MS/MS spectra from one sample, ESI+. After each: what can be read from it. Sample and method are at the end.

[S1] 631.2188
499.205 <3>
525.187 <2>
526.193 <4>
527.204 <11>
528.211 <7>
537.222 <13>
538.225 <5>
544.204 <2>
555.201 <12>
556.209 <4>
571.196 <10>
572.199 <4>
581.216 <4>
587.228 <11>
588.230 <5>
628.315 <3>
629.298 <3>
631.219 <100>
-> Ion C36H31N4O7+, likely [M+H]+ of C36H30N4O7; structure open. Elutes at 3.9 min.

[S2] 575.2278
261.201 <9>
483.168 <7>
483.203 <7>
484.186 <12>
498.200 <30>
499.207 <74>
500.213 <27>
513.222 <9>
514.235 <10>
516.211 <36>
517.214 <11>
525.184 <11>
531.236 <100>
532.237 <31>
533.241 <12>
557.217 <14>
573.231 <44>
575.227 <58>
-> Mass differences fit H2O to 557.217, CO2 to 531.236. Elutes at 3.6 min.

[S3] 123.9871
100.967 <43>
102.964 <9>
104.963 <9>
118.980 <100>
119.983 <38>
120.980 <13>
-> Likely inorganic or metal-containing ion. Estimated probability 0.80. Elutes at 0.2 min.

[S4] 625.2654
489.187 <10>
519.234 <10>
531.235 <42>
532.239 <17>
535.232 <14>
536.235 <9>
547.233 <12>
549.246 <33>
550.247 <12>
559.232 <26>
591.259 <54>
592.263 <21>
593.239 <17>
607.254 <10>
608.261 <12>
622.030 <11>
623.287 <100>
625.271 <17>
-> Best ion formula, uncertain: C35H37N4O7+. A better scan would help confirm this. Elutes at 4.0 min.

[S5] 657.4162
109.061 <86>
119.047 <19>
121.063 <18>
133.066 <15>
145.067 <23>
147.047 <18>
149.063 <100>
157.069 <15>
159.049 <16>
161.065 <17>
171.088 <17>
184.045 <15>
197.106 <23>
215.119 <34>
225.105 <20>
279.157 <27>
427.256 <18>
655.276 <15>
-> Low-mass fragments fit 171.088 C6H11N4O2+. Elutes at 3.5 min.

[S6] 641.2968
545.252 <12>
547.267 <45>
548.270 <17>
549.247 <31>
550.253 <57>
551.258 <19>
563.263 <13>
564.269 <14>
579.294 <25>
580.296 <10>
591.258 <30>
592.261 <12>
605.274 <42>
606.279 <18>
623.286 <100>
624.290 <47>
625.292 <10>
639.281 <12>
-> Formula candidates: C34H40F3N4O5+ (score 0.50, explains 93%). Mass differences fit H2O to 623.286, 2 H2O to 605.274. Elutes at 3.7 min.

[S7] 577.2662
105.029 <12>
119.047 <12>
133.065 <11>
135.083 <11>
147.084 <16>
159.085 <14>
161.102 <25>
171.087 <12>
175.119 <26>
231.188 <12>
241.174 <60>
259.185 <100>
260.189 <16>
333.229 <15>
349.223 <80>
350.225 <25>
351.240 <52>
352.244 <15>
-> No annotation. Elutes at 3.4 min.

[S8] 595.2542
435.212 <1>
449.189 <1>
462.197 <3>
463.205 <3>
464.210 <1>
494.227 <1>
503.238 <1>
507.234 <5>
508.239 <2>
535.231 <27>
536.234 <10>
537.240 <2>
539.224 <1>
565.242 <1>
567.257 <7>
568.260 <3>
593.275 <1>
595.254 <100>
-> Mass differences fit CO to 567.257, C2H4O2 to 535.231. Elutes at 3.7 min.

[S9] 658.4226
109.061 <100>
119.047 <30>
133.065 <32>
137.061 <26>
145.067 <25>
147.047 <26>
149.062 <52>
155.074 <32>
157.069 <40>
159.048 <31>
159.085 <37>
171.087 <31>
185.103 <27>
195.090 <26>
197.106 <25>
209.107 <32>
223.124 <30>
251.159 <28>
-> Unknown. Elutes at 4.0 min.

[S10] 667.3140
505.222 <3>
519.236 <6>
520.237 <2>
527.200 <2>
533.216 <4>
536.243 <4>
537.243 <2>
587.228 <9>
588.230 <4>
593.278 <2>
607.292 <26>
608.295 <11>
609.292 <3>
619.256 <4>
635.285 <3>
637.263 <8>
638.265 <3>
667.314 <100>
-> Best ion formula, uncertain: C38H43N4O7+. Estimated probability 0.62. Elutes at 3.9 min.
Peak assignments: 519.236 C29H33N3O6+•; 533.216 C29H31N3O7+•; 536.243 C34H34NO5+ (C4H9N3O2 lost); 587.228 C35H31N4O5+ (C3H12O2 lost); 607.292 C36H39N4O5+ (C2H4O2 lost); 619.256 C36H35N4O6+ (C2H8O lost); 635.285 C37H39N4O6+ (CH4O lost); 667.314 precursor

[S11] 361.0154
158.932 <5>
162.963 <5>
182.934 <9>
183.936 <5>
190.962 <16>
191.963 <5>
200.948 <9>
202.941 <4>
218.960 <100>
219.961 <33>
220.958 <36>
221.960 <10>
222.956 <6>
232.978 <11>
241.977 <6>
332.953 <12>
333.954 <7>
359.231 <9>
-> Likely inorganic or metal-containing ion. Estimated probability 0.80. Elutes at 0.2 min.

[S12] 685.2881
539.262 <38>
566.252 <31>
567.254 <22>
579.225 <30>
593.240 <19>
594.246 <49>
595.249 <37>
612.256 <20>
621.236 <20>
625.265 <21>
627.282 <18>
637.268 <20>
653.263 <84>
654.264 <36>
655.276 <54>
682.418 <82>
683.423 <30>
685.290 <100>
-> Ion C37H41N4O9+, likely [M+H]+ of C37H40N4O9; structure open. A better scan would help confirm this. Estimated probability 0.73. Elutes at 3.8 min.
Peak assignments: 579.225 C33H31N4O6+ (C4H10O3 lost); 593.240 C34H33N4O6+ (C3H8O3 lost); 594.246 C31H36N3O9+ (C6H5N lost); 612.256 C34H36N4O7+•; 625.265 C35H37N4O7+ (C2H4O2 lost); 627.282 C35H39N4O7+ (C2H2O2 lost); 637.268 C36H37N4O7+ (CH4O2 lost); 653.263 C36H37N4O8+ (CH4O lost); 655.276 C36H39N4O8+ (CH2O lost); 685.290 precursor

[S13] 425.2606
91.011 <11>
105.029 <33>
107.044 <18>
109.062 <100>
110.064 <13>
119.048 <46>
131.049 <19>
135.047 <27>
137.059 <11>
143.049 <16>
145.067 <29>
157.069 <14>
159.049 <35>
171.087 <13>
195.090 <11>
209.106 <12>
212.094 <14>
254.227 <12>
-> Low-mass fragments fit 171.087 C6H11N4O2+, 131.049 C9H7O+. Elutes at 3.3 min.

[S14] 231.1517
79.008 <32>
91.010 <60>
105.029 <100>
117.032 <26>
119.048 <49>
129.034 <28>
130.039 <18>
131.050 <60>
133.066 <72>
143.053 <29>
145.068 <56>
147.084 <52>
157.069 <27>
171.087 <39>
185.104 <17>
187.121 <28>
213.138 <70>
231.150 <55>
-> No confident match or formula. Elutes at 3.1 min.

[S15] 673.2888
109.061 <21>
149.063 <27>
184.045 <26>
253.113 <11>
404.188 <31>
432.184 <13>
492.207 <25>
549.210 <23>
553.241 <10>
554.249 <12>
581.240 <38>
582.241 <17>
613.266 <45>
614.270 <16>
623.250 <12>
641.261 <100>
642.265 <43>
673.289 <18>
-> Ion C36H41N4O9+, likely [M+H]+ of C36H40N4O9; structure open. Estimated probability 0.82. Elutes at 3.5 min.
Peak assignments: 109.061 C2H9N2O3+; 184.045 C4H10NO7+; 404.188 C28H24N2O+•; 492.207 C34H26N3O+ (C2H15NO8 lost); 549.210 C29H31N3O8+•; 554.249 C29H36N3O8+ (C7H5NO lost); 581.240 C33H33N4O6+ (C3H8O3 lost); 613.266 C34H37N4O7+ (C2H4O2 lost); 623.250 C35H35N4O7+ (CH6O2 lost); 641.261 C35H37N4O8+ (CH4O lost); 673.289 precursor

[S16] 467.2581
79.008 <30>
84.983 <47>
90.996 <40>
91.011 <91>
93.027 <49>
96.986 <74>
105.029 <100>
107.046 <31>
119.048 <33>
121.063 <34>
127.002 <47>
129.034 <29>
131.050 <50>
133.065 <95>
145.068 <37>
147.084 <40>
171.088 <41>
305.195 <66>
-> Low-mass fragments fit 171.088 C6H11N4O2+. Elutes at 3.1 min.

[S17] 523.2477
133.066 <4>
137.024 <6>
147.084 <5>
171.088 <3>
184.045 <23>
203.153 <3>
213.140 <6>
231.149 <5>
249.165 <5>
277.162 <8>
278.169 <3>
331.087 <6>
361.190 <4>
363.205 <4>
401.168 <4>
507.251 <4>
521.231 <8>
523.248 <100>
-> Low-mass fragments fit 171.088 C6H11N4O2+. Elutes at 2.8 min.

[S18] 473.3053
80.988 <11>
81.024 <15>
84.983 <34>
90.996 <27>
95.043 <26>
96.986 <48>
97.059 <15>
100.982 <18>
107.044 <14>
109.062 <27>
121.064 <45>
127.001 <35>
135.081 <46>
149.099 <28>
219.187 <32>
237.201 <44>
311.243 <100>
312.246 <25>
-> Not annotated. Elutes at 3.4 min.

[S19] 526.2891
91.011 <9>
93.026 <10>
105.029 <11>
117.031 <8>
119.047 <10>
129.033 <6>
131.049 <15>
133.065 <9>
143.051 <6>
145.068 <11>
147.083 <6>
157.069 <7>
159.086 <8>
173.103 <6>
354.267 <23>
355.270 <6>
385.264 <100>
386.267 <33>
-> Low-mass fragments fit 173.103 C6H13N4O2+. Elutes at 3.3 min.

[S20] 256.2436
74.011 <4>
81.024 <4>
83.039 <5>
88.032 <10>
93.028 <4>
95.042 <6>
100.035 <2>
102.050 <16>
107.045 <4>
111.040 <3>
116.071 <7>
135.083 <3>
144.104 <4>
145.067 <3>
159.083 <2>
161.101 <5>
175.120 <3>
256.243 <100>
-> Unassigned. Elutes at 3.8 min.

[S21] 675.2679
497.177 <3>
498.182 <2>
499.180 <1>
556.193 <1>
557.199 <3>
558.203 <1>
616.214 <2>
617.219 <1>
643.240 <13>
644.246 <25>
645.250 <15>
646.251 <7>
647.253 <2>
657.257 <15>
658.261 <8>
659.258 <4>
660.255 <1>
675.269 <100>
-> Mass differences fit H2O to 657.257, CH4O to 643.240. Elutes at 2.9 min.

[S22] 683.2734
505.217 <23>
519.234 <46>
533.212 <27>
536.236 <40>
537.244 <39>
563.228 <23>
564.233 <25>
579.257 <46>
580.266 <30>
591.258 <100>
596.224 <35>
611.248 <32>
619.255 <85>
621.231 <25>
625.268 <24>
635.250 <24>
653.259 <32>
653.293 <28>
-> Mass differences fit CH2O2 + H2O to 619.255. Elutes at 3.9 min.

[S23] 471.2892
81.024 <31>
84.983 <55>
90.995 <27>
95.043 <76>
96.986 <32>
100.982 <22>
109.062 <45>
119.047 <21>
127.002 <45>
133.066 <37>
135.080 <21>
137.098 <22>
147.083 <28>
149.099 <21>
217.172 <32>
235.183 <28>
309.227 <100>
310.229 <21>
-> Low-mass fragments fit 135.080 C9H11O+. Elutes at 3.3 min.

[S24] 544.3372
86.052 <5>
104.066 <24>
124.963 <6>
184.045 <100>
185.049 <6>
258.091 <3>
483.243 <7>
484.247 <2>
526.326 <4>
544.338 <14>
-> Formula candidates: C26H52NNaO7P+ (score 0.59, explains 52%). The first would be C26H52NO7P as [M+Na]+. Assuming C26H52NNaO7P+: fragment formulas: 526.326 C26H50NNaO6P+, 124.963 CH2O5P+. Elutes at 3.3 min.

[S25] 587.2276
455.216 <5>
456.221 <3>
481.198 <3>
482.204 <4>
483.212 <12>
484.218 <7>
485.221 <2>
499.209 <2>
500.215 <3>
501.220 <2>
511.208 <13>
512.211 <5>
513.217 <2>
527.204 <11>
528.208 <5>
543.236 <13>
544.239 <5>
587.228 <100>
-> Formula candidates: C26H39N2O11S+ (score 0.11, explains 83%). Mass differences fit CO2 to 543.236, C2H4O2 to 527.204. Elutes at 4.0 min.

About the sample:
Organism or sample type: Pseudo-nitzschia multistriata
Acquired on: impact HD
Material: cells (endometabolome)
Project: Pseudo-nitzschia multistriata
